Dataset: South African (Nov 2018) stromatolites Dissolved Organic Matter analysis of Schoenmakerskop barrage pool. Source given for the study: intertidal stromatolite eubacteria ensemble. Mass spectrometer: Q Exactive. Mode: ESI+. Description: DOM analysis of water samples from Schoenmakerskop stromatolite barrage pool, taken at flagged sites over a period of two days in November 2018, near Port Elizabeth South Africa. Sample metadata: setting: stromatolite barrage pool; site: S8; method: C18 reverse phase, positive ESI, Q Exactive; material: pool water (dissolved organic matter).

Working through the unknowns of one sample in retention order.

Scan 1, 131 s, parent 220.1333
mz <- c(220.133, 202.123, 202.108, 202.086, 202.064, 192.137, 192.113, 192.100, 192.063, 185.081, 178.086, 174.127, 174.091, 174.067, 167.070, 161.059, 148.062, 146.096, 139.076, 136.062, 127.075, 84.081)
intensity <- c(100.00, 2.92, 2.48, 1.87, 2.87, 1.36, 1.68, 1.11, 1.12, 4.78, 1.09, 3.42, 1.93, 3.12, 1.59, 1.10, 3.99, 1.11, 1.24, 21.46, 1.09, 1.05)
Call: Tentative composition C13H18NO2+.

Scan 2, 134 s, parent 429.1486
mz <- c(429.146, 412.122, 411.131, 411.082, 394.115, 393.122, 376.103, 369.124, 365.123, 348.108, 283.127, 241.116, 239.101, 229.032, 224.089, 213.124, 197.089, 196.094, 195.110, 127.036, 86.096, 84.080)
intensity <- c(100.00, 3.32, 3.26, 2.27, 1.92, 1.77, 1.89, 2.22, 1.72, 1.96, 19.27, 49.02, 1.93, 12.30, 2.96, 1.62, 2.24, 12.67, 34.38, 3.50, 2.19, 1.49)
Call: C16H26N2NaO10+; most likely C16H26N2O10 as [M+Na]+. No structure assigned. This ion alone may not settle the call.
Peak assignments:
m/z 86.096 C5H12N+
m/z 127.036 C4H8NaO3+
m/z 195.110 C8H16N2NaO2+
m/z 196.094 C8H15NNaO3+
m/z 197.089 C7H14N2NaO3+
m/z 224.089 C9H15NNaO4+
m/z 229.032 C7H10NaO7+
m/z 241.116 C9H18N2NaO4+ (C7H8O6 lost)
m/z 283.127 C11H20N2NaO5+ (C5H6O5 lost)
m/z 412.122 C16H23NNaO10+ (NH3 lost)
m/z 429.146 C16H26N2NaO10+ (precursor)

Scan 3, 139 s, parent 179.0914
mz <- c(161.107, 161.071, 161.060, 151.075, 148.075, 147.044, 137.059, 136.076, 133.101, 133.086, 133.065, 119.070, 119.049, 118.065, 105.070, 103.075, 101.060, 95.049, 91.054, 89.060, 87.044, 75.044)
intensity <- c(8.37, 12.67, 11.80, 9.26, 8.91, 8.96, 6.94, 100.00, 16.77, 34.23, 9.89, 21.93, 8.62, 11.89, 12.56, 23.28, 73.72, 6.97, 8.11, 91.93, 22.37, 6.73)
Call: C7H15O5+; most likely C7H14O5 as [M+H]+. No structure assigned.
Peak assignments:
m/z 75.044 C3H7O2+ (C4H8O3 lost)
m/z 87.044 C4H7O2+ (C3H8O3 lost)
m/z 89.060 C4H9O2+ (C3H6O3 lost)
m/z 95.049 C6H7O+ (CH8O4 lost)
m/z 101.060 C5H9O2+ (C2H6O3 lost)
m/z 103.075 C5H11O2+ (C2H4O3 lost)
m/z 119.070 C5H11O3+ (C2H4O2 lost)
Ranked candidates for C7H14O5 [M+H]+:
beta-Digitalopyranose, COC1C(O)C(C)OC(O)C1O (0.07)
1,3-bis(methoxymethoxy)propan-2-one, COCOCC(=O)COCOC (0.05)
not listed (0.88)

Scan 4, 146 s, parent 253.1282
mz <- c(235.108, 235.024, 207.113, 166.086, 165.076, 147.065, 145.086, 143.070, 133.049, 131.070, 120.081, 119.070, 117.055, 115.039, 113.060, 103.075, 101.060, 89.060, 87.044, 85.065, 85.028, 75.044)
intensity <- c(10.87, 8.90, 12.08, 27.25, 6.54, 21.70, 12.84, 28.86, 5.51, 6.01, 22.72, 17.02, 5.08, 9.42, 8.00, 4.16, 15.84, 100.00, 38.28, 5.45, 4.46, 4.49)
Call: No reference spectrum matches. Formula candidates: C10H21O7+, score 0.36. Fragments with one fitting formula: 165.076 C6H13O5+, 147.065 C6H11O4+, 145.086 C7H13O3+, 131.070 C6H11O3+, 120.081 C8H10N+, 119.070 C5H11O3+, 117.055 C5H9O3+, 101.060 C5H9O2+, 89.060 C4H9O2+, 87.044 C4H7O2+, 85.065 C5H9O+.

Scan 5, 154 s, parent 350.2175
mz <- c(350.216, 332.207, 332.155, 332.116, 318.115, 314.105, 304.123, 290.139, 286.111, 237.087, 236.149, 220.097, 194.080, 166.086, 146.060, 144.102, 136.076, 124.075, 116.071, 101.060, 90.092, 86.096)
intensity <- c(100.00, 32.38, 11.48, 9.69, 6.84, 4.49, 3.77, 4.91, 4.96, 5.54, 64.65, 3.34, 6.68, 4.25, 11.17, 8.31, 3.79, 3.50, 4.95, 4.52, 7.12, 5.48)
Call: Tentative composition C16H32NO7+.
Peak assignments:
m/z 86.096 C5H12N+
m/z 90.092 C4H12NO+
m/z 101.060 C5H9O2+
m/z 116.071 C5H10NO2+
m/z 124.075 C7H10NO+
m/z 136.076 C8H10NO+
m/z 144.102 C7H14NO2+
m/z 146.060 C9H8NO+
m/z 166.086 C9H12NO2+ (C7H20O5 lost)
m/z 236.149 C10H22NO5+ (C6H10O2 lost)
m/z 332.207 C16H30NO6+ (H2O lost)
m/z 350.216 C16H32NO7+ (precursor)

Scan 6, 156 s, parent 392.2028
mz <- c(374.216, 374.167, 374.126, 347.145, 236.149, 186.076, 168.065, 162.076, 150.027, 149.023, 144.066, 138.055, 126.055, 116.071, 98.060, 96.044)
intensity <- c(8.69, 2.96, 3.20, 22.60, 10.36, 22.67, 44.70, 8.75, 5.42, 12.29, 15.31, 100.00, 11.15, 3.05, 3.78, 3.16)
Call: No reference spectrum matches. No confident formula. Mass differences fit C2H7N to 347.145. Fragments with one fitting formula: 168.065 C8H10NO3+, 162.076 C6H12NO4+, 144.066 C6H10NO3+, 138.055 C7H8NO2+, 126.055 C6H8NO2+.

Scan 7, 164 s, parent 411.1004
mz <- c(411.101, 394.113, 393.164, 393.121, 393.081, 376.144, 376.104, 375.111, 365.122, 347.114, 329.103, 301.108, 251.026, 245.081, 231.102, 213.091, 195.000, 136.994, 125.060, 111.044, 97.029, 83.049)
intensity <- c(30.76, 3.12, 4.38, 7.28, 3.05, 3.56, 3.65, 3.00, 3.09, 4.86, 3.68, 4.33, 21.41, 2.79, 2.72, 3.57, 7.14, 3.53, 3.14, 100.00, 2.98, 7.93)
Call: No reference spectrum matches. No confident formula. Fragments with one fitting formula: 111.044 C6H7O2+, 83.049 C5H7O+.

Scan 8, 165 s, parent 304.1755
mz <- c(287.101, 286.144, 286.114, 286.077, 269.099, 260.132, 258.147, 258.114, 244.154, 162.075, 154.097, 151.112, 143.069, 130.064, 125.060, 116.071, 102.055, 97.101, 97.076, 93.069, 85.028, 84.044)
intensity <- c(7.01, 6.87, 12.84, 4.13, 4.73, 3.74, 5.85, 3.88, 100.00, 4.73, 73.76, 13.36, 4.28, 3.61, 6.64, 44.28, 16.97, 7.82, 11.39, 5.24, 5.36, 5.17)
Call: Tentative composition C14H26NO6+.
Peak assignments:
m/z 84.044 C4H6NO+
m/z 85.028 C4H5O2+
m/z 93.069 C7H9+
m/z 97.101 C7H13+
m/z 102.055 C4H8NO2+
m/z 116.071 C5H10NO2+ (C9H16O4 lost)
m/z 125.060 C7H9O2+ (C7H17NO4 lost)
m/z 151.112 C10H15O+ (C4H11NO5 lost)
m/z 244.154 C12H22NO4+ (C2H4O2 lost)

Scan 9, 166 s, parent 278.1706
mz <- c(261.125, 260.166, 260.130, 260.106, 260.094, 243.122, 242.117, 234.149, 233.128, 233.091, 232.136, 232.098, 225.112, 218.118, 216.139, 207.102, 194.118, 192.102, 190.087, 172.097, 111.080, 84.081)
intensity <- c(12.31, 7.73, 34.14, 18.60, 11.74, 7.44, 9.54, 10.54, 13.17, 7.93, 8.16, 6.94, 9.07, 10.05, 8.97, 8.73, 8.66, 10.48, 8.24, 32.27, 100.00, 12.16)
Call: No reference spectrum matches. No confident formula. Fragments with one fitting formula: 172.097 C8H14NO3+, 111.080 C7H11O+, 84.081 C5H10N+.

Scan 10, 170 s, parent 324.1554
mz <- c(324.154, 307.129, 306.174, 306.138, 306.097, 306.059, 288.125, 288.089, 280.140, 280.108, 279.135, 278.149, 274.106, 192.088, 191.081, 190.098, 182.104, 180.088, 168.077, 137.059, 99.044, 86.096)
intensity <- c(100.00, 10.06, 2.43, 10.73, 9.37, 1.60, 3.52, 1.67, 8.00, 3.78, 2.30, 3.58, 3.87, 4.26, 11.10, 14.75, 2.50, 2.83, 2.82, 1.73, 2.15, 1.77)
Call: Tentative composition C15H22N3O5+.
Peak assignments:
m/z 86.096 C5H12N+
m/z 99.044 C5H7O2+
m/z 137.059 C8H9O2+ (C7H13N3O3 lost)
m/z 168.077 C7H10N3O2+ (C8H12O3 lost)
m/z 190.098 C10H12N3O+ (C5H10O4 lost)
m/z 191.081 C10H11N2O2+ (C5H11NO3 lost)
m/z 192.088 C10H12N2O2+•
m/z 278.149 C14H20N3O3+ (CH2O2 lost)
m/z 307.129 C15H19N2O5+ (NH3 lost)
m/z 324.154 C15H22N3O5+ (precursor)

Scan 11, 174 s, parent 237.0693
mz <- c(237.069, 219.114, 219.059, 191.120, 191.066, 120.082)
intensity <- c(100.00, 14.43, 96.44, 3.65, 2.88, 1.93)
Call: Tentative composition C11H13N2O2S+.
Peak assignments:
m/z 219.059 C11H11N2OS+ (H2O lost)
m/z 237.069 C11H13N2O2S+ (precursor)

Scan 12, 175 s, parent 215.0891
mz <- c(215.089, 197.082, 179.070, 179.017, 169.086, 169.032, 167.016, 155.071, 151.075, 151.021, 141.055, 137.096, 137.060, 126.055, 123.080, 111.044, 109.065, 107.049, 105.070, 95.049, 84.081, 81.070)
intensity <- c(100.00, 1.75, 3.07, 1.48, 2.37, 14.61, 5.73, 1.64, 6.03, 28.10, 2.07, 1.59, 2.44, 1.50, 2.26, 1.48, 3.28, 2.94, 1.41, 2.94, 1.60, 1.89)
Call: Tentative composition C8H16NaO5+. This spectrum alone may not be enough to confirm it.

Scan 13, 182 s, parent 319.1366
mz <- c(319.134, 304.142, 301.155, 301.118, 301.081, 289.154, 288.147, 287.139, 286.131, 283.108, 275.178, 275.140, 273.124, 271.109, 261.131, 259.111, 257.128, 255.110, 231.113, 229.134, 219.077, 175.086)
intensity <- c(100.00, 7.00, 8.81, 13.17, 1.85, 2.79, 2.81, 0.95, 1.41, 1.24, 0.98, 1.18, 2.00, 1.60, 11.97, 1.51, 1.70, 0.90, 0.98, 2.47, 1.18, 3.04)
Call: Probably not a sample metabolite as such: calcium adduct ion, CaC12H27N2O3S+.

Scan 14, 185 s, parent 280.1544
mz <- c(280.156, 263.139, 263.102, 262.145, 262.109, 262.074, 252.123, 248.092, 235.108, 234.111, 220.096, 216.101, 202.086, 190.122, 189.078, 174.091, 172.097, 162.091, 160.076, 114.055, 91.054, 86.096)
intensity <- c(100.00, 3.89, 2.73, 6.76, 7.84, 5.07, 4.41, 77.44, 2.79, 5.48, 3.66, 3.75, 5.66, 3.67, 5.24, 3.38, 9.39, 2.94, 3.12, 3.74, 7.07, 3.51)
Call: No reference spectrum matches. No confident formula. Fragments with one fitting formula: 172.097 C8H14NO3+, 91.054 C7H7+.

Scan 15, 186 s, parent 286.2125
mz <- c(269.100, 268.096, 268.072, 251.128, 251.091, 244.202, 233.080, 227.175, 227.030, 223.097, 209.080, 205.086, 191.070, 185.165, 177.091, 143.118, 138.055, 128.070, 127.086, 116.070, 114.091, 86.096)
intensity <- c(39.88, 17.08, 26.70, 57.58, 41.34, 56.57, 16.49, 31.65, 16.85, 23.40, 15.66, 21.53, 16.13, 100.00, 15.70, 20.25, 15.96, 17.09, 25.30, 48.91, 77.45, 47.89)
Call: C14H28N3O3+; most likely C14H27N3O3 as [M+H]+. No structure assigned. Likely class: Carboxylic acids and derivatives. This scan alone may not settle the call.
Peak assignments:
m/z 86.096 C5H12N+
m/z 114.091 C6H12NO+ (C8H16N2O2 lost)
m/z 116.070 C5H10NO2+ (C9H18N2O lost)
m/z 127.086 C6H11N2O+ (C8H17NO2 lost)
m/z 128.070 C6H10NO2+ (C8H18N2O lost)
m/z 138.055 C7H8NO2+ (C7H20N2O lost)
m/z 143.118 C7H15N2O+ (C7H13NO2 lost)
m/z 185.165 C10H21N2O+ (C4H7NO2 lost)
m/z 227.175 C12H23N2O2+ (C2H5NO lost)
m/z 244.202 C12H26N3O2+ (C2H2O lost)
Ranked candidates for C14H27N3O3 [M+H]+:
CC(=O)NCCCCN(CCCCNC(C)=O)C(C)=O (in silico) (0.10)
6-acetamido-N-(4-acetamidobutyl)hexanamide, CC(=O)NCCCCCC(=O)NCCCCNC(C)=O (0.05)
CC(=O)NCCCCNCCCCN(C(C)=O)C(C)=O (in silico) (0.04)
not listed (0.81)
